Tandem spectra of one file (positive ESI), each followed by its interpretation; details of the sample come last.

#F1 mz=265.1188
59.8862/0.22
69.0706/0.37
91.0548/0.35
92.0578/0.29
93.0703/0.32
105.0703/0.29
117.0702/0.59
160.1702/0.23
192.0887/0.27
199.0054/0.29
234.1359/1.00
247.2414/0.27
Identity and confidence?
Tentative composition C13H17N2O4+. A better scan would help confirm this. RT 7.6 min.
Structure candidates for C13H16N2O4 [M+H]+, most likely first: 10% 4-amino-1-benzylpyrrolidine-2,4-dicarboxylic acid, NC1(C(=O)O)CC(C(=O)O)N(Cc2ccccc2)C1 | 90% other
Annotated peaks: 69.0706 C5H9+ | 91.0548 C7H7+ | 93.0703 C7H9+ | 105.0703 C8H9+ | 117.0702 C9H9+ | 192.0887 C10H12N2O2+•

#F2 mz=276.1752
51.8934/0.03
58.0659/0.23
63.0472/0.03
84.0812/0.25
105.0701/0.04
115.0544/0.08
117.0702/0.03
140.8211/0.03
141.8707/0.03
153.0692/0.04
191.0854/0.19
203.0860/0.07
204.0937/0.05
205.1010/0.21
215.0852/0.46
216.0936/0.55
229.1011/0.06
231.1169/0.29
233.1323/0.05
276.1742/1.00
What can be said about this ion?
Likely cyclobenzaprine, CN(C)CCC=C1c2ccccc2C=Cc2ccccc21 (C20H21N, [M+H]+). Likely class: Dibenzocycloheptenes. RT 7.6 min.
Structure candidates for C20H21N [M+H]+, most likely first: 76% cyclobenzaprine, CN(C)CCC=C1c2ccccc2C=Cc2ccccc21 | 24% other
Annotated peaks: 58.0659 C3H8N+ dimethyliminium | 84.0812 C5H10N+ | 105.0701 C8H9+ | 115.0544 C9H7+ | 117.0702 C9H9+ | 153.0692 C12H9+ | 191.0854 C15H11+ (C5H11N lost) | 203.0860 C16H11+ (piece *C=C1c2ccccc2C=Cc2ccccc21) | 205.1010 C16H13+ (piece *C=C1c2ccccc2C=Cc2ccccc21) | 216.0936 C17H12+• | 231.1169 C18H15+ (C2H7N lost) | 233.1323 C18H17+ (C2H5N lost) | 276.1742 C20H22N+ (precursor)

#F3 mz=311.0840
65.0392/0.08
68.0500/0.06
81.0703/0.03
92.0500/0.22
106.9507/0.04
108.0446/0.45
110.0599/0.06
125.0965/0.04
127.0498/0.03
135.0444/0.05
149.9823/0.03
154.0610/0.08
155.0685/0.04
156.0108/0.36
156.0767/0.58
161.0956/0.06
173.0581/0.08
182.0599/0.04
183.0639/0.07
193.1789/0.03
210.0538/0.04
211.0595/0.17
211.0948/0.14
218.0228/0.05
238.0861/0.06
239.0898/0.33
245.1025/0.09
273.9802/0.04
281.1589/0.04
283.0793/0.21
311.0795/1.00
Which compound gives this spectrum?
Likely Sulfadimethoxine, COc1cc(NS(=O)(=O)c2ccc(N)cc2)nc(OC)n1 or a close isomer (C12H14N4O4S, [M+H]+). RT 7.6 min.
Structure candidates for C12H14N4O4S [M+H]+, most likely first: 45% Sulfadimethoxine, COc1cc(NS(=O)(=O)c2ccc(N)cc2)nc(OC)n1 | 16% Sulfadoxine, COc1ncnc(NS(=O)(=O)c2ccc(N)cc2)c1OC | 7% sulphamoprine, COc1cc(OC)nc(NS(=O)(=O)c2ccc(N)cc2)n1 | 32% other
Annotated peaks: 65.0392 C5H5+ | 68.0500 C4H6N+ | 81.0703 C6H9+ | 92.0500 C6H6N+ | 108.0446 C6H6NO+ | 110.0599 C6H8NO+ | 125.0965 C8H13O+ | 127.0498 C5H7N2O2+ | 135.0444 C8H7O2+ | 154.0610 C6H8N3O2+ | 156.0108 C6H6NO2S+ | 156.0767 C6H10N3O2+ | 173.0581 C9H7N3O+• | 183.0639 C7H9N3O3+• | 211.0595 C8H9N3O4+• | 211.0948 C9H13N3O3+• | 218.0228 C6H8N3O4S+ (C6H7N lost) | 239.0898 C10H13N3O4+• | 311.0795 C12H15N4O4S+ (precursor)

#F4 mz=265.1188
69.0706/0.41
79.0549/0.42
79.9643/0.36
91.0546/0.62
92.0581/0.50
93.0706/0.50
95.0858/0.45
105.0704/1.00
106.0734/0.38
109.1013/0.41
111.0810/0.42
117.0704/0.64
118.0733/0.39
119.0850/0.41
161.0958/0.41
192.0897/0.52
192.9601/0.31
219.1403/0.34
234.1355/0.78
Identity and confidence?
Tentative composition C13H17N2O4+. A better scan would help confirm this. RT 7.6 min.
Annotated peaks: 69.0706 C5H9+ | 79.0549 C6H7+ | 91.0546 C7H7+ | 93.0706 C7H9+ | 95.0858 C7H11+ | 105.0704 C8H9+ | 109.1013 C8H13+ | 111.0810 C7H11O+ | 117.0704 C9H9+ | 119.0850 C9H11+ | 161.0958 C11H13O+ | 192.0897 C10H12N2O2+•

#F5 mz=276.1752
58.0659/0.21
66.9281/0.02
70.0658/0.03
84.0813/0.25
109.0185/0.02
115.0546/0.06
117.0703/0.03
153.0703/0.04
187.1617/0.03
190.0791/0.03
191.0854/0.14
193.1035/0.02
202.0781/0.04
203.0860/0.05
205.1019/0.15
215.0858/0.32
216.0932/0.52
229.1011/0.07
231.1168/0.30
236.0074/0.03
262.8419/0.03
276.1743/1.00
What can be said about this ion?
Likely cyclobenzaprine, CN(C)CCC=C1c2ccccc2C=Cc2ccccc21 (C20H21N, [M+H]+). Likely class: Dibenzocycloheptenes. RT 7.6 min.
Structure candidates for C20H21N [M+H]+, most likely first: 76% cyclobenzaprine, CN(C)CCC=C1c2ccccc2C=Cc2ccccc21 | 24% other
Annotated peaks: 58.0659 C3H8N+ dimethyliminium | 70.0658 C4H8N+ | 84.0813 C5H10N+ | 115.0546 C9H7+ | 117.0703 C9H9+ | 153.0703 C12H9+ | 191.0854 C15H11+ (C5H11N lost) | 203.0860 C16H11+ (piece *C=C1c2ccccc2C=Cc2ccccc21) | 205.1019 C16H13+ (piece *C=C1c2ccccc2C=Cc2ccccc21) | 216.0932 C17H12+• | 231.1168 C18H15+ (C2H7N lost) | 276.1743 C20H22N+ (precursor)

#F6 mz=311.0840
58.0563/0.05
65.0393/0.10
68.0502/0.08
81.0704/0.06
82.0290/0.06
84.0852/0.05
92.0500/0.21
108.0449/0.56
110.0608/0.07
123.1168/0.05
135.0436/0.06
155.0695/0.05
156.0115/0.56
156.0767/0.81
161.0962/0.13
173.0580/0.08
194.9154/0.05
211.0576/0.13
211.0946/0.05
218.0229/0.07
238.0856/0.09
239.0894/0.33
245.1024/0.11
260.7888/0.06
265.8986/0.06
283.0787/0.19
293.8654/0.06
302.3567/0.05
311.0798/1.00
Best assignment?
[M+H]+ of C12H14N4O4S; a weak lead is Sulfadimethoxine, COc1cc(NS(=O)(=O)c2ccc(N)cc2)nc(OC)n1 or something close to it. RT 7.6 min.
Structure candidates for C12H14N4O4S [M+H]+, most likely first: 44% Sulfadimethoxine, COc1cc(NS(=O)(=O)c2ccc(N)cc2)nc(OC)n1 | 16% Sulfadoxine, COc1ncnc(NS(=O)(=O)c2ccc(N)cc2)c1OC | 7% sulphamoprine, COc1cc(OC)nc(NS(=O)(=O)c2ccc(N)cc2)n1 | 33% other
Annotated peaks: 65.0393 C5H5+ | 68.0502 C4H6N+ | 81.0704 C6H9+ | 82.0290 C4H4NO+ | 92.0500 C6H6N+ | 108.0449 C6H6NO+ | 110.0608 C6H8NO+ | 123.1168 C9H15+ | 135.0436 C8H7O2+ | 155.0695 C8H11O3+ | 156.0115 C6H6NO2S+ | 156.0767 C6H10N3O2+ | 218.0229 C6H8N3O4S+ (C6H7N lost) | 239.0894 C10H13N3O4+• | 311.0798 C12H15N4O4S+ (precursor)

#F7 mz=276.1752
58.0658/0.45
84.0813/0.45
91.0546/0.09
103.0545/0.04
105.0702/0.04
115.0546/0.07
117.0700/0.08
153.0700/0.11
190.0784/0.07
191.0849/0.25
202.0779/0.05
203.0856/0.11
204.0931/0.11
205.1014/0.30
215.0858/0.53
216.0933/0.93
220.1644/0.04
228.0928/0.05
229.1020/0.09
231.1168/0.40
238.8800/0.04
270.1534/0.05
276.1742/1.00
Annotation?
Likely cyclobenzaprine, CN(C)CCC=C1c2ccccc2C=Cc2ccccc21 (C20H21N, [M+H]+). RT 7.6 min.
Structure candidates for C20H21N [M+H]+, most likely first: 76% cyclobenzaprine, CN(C)CCC=C1c2ccccc2C=Cc2ccccc21 | 24% other
Annotated peaks: 58.0658 C3H8N+ dimethyliminium | 84.0813 C5H10N+ | 91.0546 C7H7+ benzyl/tropylium | 103.0545 C8H7+ | 105.0702 C8H9+ | 115.0546 C9H7+ | 117.0700 C9H9+ | 153.0700 C12H9+ | 191.0849 C15H11+ (C5H11N lost) | 203.0856 C16H11+ (piece *C=C1c2ccccc2C=Cc2ccccc21) | 204.0931 C16H12+• | 205.1014 C16H13+ (piece *C=C1c2ccccc2C=Cc2ccccc21) | 216.0933 C17H12+• | 231.1168 C18H15+ (C2H7N lost) | 276.1742 C20H22N+ (precursor)

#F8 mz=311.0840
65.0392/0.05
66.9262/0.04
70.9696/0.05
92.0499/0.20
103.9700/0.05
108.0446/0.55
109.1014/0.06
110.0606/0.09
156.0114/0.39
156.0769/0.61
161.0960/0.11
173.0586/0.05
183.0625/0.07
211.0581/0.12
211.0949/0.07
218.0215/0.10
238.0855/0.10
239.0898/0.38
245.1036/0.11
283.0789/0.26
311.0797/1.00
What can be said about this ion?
Likely Sulfadimethoxine, COc1cc(NS(=O)(=O)c2ccc(N)cc2)nc(OC)n1 or a close isomer (C12H14N4O4S, [M+H]+). RT 7.6 min.
Structure candidates for C12H14N4O4S [M+H]+, most likely first: 45% Sulfadimethoxine, COc1cc(NS(=O)(=O)c2ccc(N)cc2)nc(OC)n1 | 16% Sulfadoxine, COc1ncnc(NS(=O)(=O)c2ccc(N)cc2)c1OC | 7% sulphamoprine, COc1cc(OC)nc(NS(=O)(=O)c2ccc(N)cc2)n1 | 32% other
Annotated peaks: 65.0392 C5H5+ | 92.0499 C6H6N+ | 108.0446 C6H6NO+ | 109.1014 C8H13+ | 110.0606 C6H8NO+ | 156.0114 C6H6NO2S+ | 156.0769 C6H10N3O2+ | 211.0581 C8H9N3O4+• | 211.0949 C9H13N3O3+• | 239.0898 C10H13N3O4+• | 245.1036 C12H13N4O2+ (H2O2S lost) | 311.0797 C12H15N4O4S+ (precursor)

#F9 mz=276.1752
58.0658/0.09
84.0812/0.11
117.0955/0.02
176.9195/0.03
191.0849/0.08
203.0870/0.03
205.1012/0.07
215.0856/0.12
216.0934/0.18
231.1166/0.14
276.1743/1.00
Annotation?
Likely cyclobenzaprine, CN(C)CCC=C1c2ccccc2C=Cc2ccccc21 (C20H21N, [M+H]+). Likely class: Dibenzocycloheptenes. RT 7.6 min.
Structure candidates for C20H21N [M+H]+, most likely first: 75% cyclobenzaprine, CN(C)CCC=C1c2ccccc2C=Cc2ccccc21 | 25% other
Annotated peaks: 58.0658 C3H8N+ dimethyliminium | 84.0812 C5H10N+ | 191.0849 C15H11+ (C5H11N lost) | 205.1012 C16H13+ (piece *C=C1c2ccccc2C=Cc2ccccc21) | 216.0934 C17H12+• | 231.1166 C18H15+ (C2H7N lost) | 276.1743 C20H22N+ (precursor)

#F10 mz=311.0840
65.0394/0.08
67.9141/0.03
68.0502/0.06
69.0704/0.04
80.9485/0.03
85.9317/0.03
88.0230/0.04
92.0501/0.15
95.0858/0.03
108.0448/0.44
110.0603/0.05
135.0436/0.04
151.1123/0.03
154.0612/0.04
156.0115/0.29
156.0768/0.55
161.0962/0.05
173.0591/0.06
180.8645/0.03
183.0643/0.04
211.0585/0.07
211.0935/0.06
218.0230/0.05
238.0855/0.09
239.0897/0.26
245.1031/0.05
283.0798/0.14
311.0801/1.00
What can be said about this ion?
Likely Sulfadimethoxine, COc1cc(NS(=O)(=O)c2ccc(N)cc2)nc(OC)n1 or a close isomer (C12H14N4O4S, [M+H]+). RT 7.7 min.
Structure candidates for C12H14N4O4S [M+H]+, most likely first: 45% Sulfadimethoxine, COc1cc(NS(=O)(=O)c2ccc(N)cc2)nc(OC)n1 | 16% Sulfadoxine, COc1ncnc(NS(=O)(=O)c2ccc(N)cc2)c1OC | 7% sulphamoprine, COc1cc(OC)nc(NS(=O)(=O)c2ccc(N)cc2)n1 | 32% other
Annotated peaks: 65.0394 C5H5+ | 68.0502 C4H6N+ | 69.0704 C5H9+ | 92.0501 C6H6N+ | 95.0858 C7H11+ | 108.0448 C6H6NO+ | 110.0603 C6H8NO+ | 135.0436 C8H7O2+ | 151.1123 C10H15O+ | 154.0612 C6H8N3O2+ | 156.0115 C6H6NO2S+ | 156.0768 C6H10N3O2+ | 211.0585 C8H9N3O4+• | 218.0230 C6H8N3O4S+ (C6H7N lost) | 239.0897 C10H13N3O4+• | 245.1031 C12H13N4O2+ (H2O2S lost) | 311.0801 C12H15N4O4S+ (precursor)

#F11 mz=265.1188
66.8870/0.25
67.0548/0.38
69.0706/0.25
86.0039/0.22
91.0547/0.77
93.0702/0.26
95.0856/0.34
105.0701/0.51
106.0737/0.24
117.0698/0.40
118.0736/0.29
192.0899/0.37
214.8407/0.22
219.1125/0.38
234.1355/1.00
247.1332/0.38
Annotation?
Tentative composition C13H17N2O4+. RT 7.7 min.
Annotated peaks: 67.0548 C5H7+ | 69.0706 C5H9+ | 91.0547 C7H7+ | 93.0702 C7H9+ | 95.0856 C7H11+ | 105.0701 C8H9+ | 117.0698 C9H9+ | 192.0899 C10H12N2O2+• | 219.1125 C12H15N2O2+ (CH2O2 lost)

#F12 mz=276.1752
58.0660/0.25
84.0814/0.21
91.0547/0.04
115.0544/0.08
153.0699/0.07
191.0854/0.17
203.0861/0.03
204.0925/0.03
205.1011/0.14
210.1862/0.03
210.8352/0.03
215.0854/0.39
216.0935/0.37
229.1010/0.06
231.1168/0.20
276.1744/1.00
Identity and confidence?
Likely cyclobenzaprine, CN(C)CCC=C1c2ccccc2C=Cc2ccccc21 (C20H21N, [M+H]+). Likely class: Dibenzocycloheptenes. RT 7.7 min.
Structure candidates for C20H21N [M+H]+, most likely first: 76% cyclobenzaprine, CN(C)CCC=C1c2ccccc2C=Cc2ccccc21 | 24% other
Annotated peaks: 58.0660 C3H8N+ dimethyliminium | 84.0814 C5H10N+ | 91.0547 C7H7+ benzyl/tropylium | 115.0544 C9H7+ | 153.0699 C12H9+ | 191.0854 C15H11+ (C5H11N lost) | 203.0861 C16H11+ (piece *C=C1c2ccccc2C=Cc2ccccc21) | 205.1011 C16H13+ (piece *C=C1c2ccccc2C=Cc2ccccc21) | 216.0935 C17H12+• | 231.1168 C18H15+ (C2H7N lost) | 276.1744 C20H22N+ (precursor)

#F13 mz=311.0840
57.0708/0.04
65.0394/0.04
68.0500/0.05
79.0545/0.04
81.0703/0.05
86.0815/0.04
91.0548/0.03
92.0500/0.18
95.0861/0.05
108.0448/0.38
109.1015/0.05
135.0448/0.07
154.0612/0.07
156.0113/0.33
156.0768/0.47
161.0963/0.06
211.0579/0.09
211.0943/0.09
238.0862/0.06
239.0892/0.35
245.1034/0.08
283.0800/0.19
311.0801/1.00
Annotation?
[M+H]+ of C12H14N4O4S; a weak lead is Sulfadimethoxine, COc1cc(NS(=O)(=O)c2ccc(N)cc2)nc(OC)n1 or something close to it. RT 7.7 min.
Structure candidates for C12H14N4O4S [M+H]+, most likely first: 44% Sulfadimethoxine, COc1cc(NS(=O)(=O)c2ccc(N)cc2)nc(OC)n1 | 16% Sulfadoxine, COc1ncnc(NS(=O)(=O)c2ccc(N)cc2)c1OC | 7% sulphamoprine, COc1cc(OC)nc(NS(=O)(=O)c2ccc(N)cc2)n1 | 33% other
Annotated peaks: 57.0708 C4H9+ | 65.0394 C5H5+ | 68.0500 C4H6N+ | 79.0545 C6H7+ | 81.0703 C6H9+ | 91.0548 C7H7+ | 92.0500 C6H6N+ | 95.0861 C7H11+ | 108.0448 C6H6NO+ | 109.1015 C8H13+ | 135.0448 C8H7O2+ | 154.0612 C6H8N3O2+ | 156.0113 C6H6NO2S+ | 156.0768 C6H10N3O2+ | 211.0579 C8H9N3O4+• | 211.0943 C9H13N3O3+• | 245.1034 C12H13N4O2+ (H2O2S lost) | 311.0801 C12H15N4O4S+ (precursor)

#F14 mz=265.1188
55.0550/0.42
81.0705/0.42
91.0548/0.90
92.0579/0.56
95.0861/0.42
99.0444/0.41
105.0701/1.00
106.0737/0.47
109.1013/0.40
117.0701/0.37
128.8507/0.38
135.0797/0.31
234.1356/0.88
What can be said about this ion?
Tentative composition C13H17N2O4+. A better scan would help confirm this. RT 7.7 min.
Structure candidates for C13H16N2O4 [M+H]+, most likely first: 10% 4-amino-1-benzylpyrrolidine-2,4-dicarboxylic acid, NC1(C(=O)O)CC(C(=O)O)N(Cc2ccccc2)C1 | 90% other
Annotated peaks: 55.0550 C4H7+ | 81.0705 C6H9+ | 91.0548 C7H7+ | 95.0861 C7H11+ | 99.0444 C5H7O2+ | 105.0701 C8H9+ | 109.1013 C8H13+ | 117.0701 C9H9+ | 135.0797 C9H11O+

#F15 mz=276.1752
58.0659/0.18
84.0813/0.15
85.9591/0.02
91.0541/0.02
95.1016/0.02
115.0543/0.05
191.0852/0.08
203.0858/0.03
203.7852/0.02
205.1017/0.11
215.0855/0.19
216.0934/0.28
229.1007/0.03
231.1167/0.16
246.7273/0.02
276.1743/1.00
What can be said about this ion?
Likely cyclobenzaprine, CN(C)CCC=C1c2ccccc2C=Cc2ccccc21 (C20H21N, [M+H]+). Likely class: Dibenzocycloheptenes. RT 7.7 min.
Structure candidates for C20H21N [M+H]+, most likely first: 76% cyclobenzaprine, CN(C)CCC=C1c2ccccc2C=Cc2ccccc21 | 24% other
Annotated peaks: 58.0659 C3H8N+ dimethyliminium | 84.0813 C5H10N+ | 91.0541 C7H7+ benzyl/tropylium | 115.0543 C9H7+ | 191.0852 C15H11+ (C5H11N lost) | 203.0858 C16H11+ (piece *C=C1c2ccccc2C=Cc2ccccc21) | 205.1017 C16H13+ (piece *C=C1c2ccccc2C=Cc2ccccc21) | 216.0934 C17H12+• | 231.1167 C18H15+ (C2H7N lost) | 276.1743 C20H22N+ (precursor)

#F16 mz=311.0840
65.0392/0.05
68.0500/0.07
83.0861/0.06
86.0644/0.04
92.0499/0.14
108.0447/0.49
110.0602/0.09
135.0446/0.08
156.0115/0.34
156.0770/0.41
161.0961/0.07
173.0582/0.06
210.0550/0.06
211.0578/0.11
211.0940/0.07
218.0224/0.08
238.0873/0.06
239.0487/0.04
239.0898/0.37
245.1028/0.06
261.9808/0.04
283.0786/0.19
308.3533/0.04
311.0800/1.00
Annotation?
[M+H]+ of C12H14N4O4S; a weak lead is Sulfadimethoxine, COc1cc(NS(=O)(=O)c2ccc(N)cc2)nc(OC)n1 or something close to it. RT 7.7 min.
Structure candidates for C12H14N4O4S [M+H]+, most likely first: 45% Sulfadimethoxine, COc1cc(NS(=O)(=O)c2ccc(N)cc2)nc(OC)n1 | 16% Sulfadoxine, COc1ncnc(NS(=O)(=O)c2ccc(N)cc2)c1OC | 7% sulphamoprine, COc1cc(OC)nc(NS(=O)(=O)c2ccc(N)cc2)n1 | 32% other
Annotated peaks: 65.0392 C5H5+ | 68.0500 C4H6N+ | 83.0861 C6H11+ | 92.0499 C6H6N+ | 108.0447 C6H6NO+ | 110.0602 C6H8NO+ | 135.0446 C8H7O2+ | 156.0115 C6H6NO2S+ | 156.0770 C6H10N3O2+ | 173.0582 C9H7N3O+• | 218.0224 C6H8N3O4S+ (C6H7N lost) | 239.0487 C10H11N2O3S+ (C2H4N2O lost) | 239.0898 C10H13N3O4+• | 245.1028 C12H13N4O2+ (H2O2S lost) | 311.0800 C12H15N4O4S+ (precursor)

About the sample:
Acquired on: Q Exactive Plus
Preparation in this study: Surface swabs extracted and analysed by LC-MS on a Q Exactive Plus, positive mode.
Sample metadata: run type: standard; method: positive mode, Q Exactive Plus
Title: 06242021-swab-project- -run-by
Tags: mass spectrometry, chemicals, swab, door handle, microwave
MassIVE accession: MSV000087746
